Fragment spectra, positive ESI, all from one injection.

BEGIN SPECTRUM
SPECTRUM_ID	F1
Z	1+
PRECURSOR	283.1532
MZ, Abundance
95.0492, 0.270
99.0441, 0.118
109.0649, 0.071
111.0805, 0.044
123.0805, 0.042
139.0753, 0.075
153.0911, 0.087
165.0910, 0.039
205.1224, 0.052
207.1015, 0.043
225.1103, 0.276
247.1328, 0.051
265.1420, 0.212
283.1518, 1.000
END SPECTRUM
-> Losses from the precursor: H2O to 265.1420, 2 H2O to 247.1328. Low-mass fragments fit 123.0805 C8H11O+, 111.0805 C7H11O+, 109.0649 C7H9O+, 99.0441 C5H7O2+, 95.0492 C6H7O+. RT = 161 s

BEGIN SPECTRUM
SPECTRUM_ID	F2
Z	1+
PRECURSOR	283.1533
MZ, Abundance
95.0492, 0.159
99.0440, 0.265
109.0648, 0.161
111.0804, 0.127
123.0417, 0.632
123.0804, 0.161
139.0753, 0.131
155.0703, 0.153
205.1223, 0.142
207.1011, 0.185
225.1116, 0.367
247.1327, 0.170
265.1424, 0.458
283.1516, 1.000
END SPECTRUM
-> Losses from the precursor: H2O to 265.1424, 2 H2O to 247.1327. Low-mass fragments fit 155.0703 C8H11O3+, 123.0804 C8H11O+, 111.0804 C7H11O+, 109.0648 C7H9O+, 99.0440 C5H7O2+, 95.0492 C6H7O+. RT = 168 s

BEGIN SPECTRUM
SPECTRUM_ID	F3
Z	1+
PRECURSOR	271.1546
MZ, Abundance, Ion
91.0543, 0.164, C7H7+
119.0492, 0.184, C8H7O+
135.0804, 0.294, C9H11O+
153.0699, 0.278, C12H9+
155.0854, 0.241, C12H11+
159.0805, 0.164, C11H11O+
165.0699, 1.000, 
181.0646, 0.199, 
183.0804, 0.826, C13H11O+ (CH12O4 lost)
193.0639, 0.312, 
193.1224, 0.227, C12H17O2+ (C2H6O3 lost)
211.0754, 0.953, 
221.0596, 0.277, 
239.0704, 0.179, 
END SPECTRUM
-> Composition C14H23O5+; not identified further. A better scan would help confirm this. RT = 157 s

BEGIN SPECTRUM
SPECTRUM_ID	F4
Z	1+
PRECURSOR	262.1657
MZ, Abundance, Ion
95.0857, 0.077, C7H11+
98.0600, 0.078, 
98.0966, 0.099, 
103.0390, 0.144, C4H7O3+
104.0705, 0.105, 
116.0707, 0.070, 
117.0546, 0.071, C5H9O3+
123.0806, 0.135, C8H11O+
124.0836, 0.136, 
144.1033, 0.088, 
172.1333, 1.000, C9H18NO2+ (C3H6O3 lost)
184.1329, 0.223, C10H18NO2+ (C2H6O3 lost)
198.1487, 0.074, C11H20NO2+ (CH2O2 + H2O lost)
262.1629, 0.122, precursor
END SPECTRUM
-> Tentative composition C12H24NO5+. A better scan would help confirm this. RT = 133 s

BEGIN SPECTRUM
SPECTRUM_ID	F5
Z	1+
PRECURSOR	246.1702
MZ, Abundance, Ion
81.0701, 0.061, C6H9+
87.0441, 0.203, C4H7O2+
95.0856, 0.280, C7H11+
120.0809, 0.086, 
121.0645, 0.070, C8H9O+
121.0842, 0.102, 
123.0805, 0.156, C8H11O+
125.0597, 0.388, C7H9O2+
165.1276, 0.223, C11H17O+ (CH7NO3 lost)
175.1114, 0.111, C12H15O+ (H9NO3 lost)
183.1381, 0.133, C11H19O2+ (CH5NO2 lost)
187.1323, 0.068, C10H19O3+ (C2H5NO lost)
193.1223, 0.642, C12H17O2+ (2 H2O + NH3 lost)
211.1330, 1.000, C12H19O3+ (H2O + NH3 lost)
END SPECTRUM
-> C12H24NO4+; most likely C12H20O4 as [M+NH4]+. No structure assigned. RT = 169 s

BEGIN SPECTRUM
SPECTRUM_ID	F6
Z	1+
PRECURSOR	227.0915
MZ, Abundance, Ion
95.0491, 0.032, 
123.0439, 0.094, C7H7O2+
140.0466, 0.419, C7H8O3+•
155.0702, 0.568, C8H11O3+ (C3H4O2 lost)
167.0700, 0.025, 
171.0651, 0.031, 
179.0702, 0.028, 
181.0494, 1.000, C9H9O4+ (C2H6O lost)
209.0807, 0.216, C11H13O4+ (H2O lost)
227.0912, 0.148, precursor
END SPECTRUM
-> [M+H]+ of C11H14O5; a weak lead is COc1cc(C(=O)CCO)cc(OC)c1O or something close to it. Likely class: Organooxygen compounds. RT = 139 s.
Chance of each structure for C11H14O5 [M+H]+: COc1cc(C(=O)CCO)cc(OC)c1O (40%); something else (60%)

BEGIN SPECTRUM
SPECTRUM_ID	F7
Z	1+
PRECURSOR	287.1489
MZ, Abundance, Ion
79.0543, 0.025, 
95.0490, 0.022, 
103.0542, 0.033, 
105.0703, 0.028, 
107.0491, 0.375, C7H7O+
125.0596, 0.022, 
135.0804, 0.186, C9H11O+
163.0753, 0.455, 
167.0703, 1.000, C9H11O3+
180.0781, 0.038, 
193.0859, 0.057, C11H13O3+ (C3H10O3 lost)
195.1014, 0.310, C11H15O3+ (C3H8O3 lost)
211.0962, 0.047, C11H15O4+ (C3H8O2 lost)
213.1119, 0.228, C11H17O4+ (C3H6O2 lost)
END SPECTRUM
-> C14H23O6+; most likely C14H22O6 as [M+H]+. No structure assigned. RT = 159 s.
Chance of each structure for C14H22O6 [M+H]+: COc1cc(CCCO)cc(OC)c1OC(CO)CO (14%); something else (86%)

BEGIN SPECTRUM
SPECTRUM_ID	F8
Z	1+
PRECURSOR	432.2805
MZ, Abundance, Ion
87.0441, 0.064, C4H7O2+
89.0598, 1.000, C4H9O2+
123.9290, 0.022, 
131.0702, 0.022, 
133.0859, 0.503, C6H13O3+
177.1122, 0.125, C8H17O4+
221.1380, 0.025, 
235.0973, 0.078, C13H15O4+
245.0813, 0.030, 
253.1072, 0.027, 
280.1174, 0.046, 
328.7173, 0.023, 
371.2274, 0.044, C16H35O9+ (C2H7NO lost)
415.2530, 0.149, C18H39O10+ (NH3 lost)
END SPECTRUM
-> Likely Nonaethylene glycol, OCCOCCOCCOCCOCCOCCOCCOCCOCCO (C18H38O10, [M+NH4]+). Likely class: Organooxygen compounds. RT = 144 s.
Chance of each structure for C18H38O10 [M+NH4]+: Nonaethylene glycol, OCCOCCOCCOCCOCCOCCOCCOCCOCCO (87%); something else (13%)

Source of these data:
Study organism: Homo sapiens
MS platform: Q Exactive
Run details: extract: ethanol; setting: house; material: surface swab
Title: Homechem LCMS data
Keywords: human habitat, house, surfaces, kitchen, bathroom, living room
